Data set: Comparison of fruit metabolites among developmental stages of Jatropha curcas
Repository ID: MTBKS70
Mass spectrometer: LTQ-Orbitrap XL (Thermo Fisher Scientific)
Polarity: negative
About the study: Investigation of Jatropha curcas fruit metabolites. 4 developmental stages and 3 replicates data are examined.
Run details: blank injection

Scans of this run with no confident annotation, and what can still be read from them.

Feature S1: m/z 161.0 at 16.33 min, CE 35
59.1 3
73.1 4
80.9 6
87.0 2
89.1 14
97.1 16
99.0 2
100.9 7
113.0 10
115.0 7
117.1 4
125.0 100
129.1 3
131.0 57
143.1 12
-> Tentative composition C6H3Cl2O-. May be an in-source fragment.

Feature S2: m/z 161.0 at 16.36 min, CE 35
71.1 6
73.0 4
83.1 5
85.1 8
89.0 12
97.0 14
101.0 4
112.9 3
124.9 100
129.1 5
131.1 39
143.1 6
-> Tentative composition C6H3Cl2O-. This scan alone may not settle the call.

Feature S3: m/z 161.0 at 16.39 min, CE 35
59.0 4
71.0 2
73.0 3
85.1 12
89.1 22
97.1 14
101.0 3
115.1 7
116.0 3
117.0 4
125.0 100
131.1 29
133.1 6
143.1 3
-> Tentative composition C6H3Cl2O-. This scan alone may not settle the call.

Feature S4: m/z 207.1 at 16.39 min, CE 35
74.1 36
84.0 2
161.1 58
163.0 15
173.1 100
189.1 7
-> Tentative composition C10H11N2OS-. May be an in-source fragment.

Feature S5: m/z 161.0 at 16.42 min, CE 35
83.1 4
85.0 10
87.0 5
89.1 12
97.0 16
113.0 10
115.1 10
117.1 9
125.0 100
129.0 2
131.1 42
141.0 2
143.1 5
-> Tentative composition C6H3Cl2O-. This scan alone may not settle the call.

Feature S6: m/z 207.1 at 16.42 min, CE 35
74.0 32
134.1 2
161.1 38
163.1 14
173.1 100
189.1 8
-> Tentative composition C10H11N2OS-. May be an in-source fragment.

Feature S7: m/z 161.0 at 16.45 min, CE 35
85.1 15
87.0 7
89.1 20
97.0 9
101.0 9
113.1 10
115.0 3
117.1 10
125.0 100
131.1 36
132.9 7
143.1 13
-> Tentative composition C6H3Cl2O-. This scan alone may not settle the call.

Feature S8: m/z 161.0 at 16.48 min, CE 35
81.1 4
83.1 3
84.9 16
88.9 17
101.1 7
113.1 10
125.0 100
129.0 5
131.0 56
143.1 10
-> Tentative composition C6H3Cl2O-. This scan alone may not settle the call.
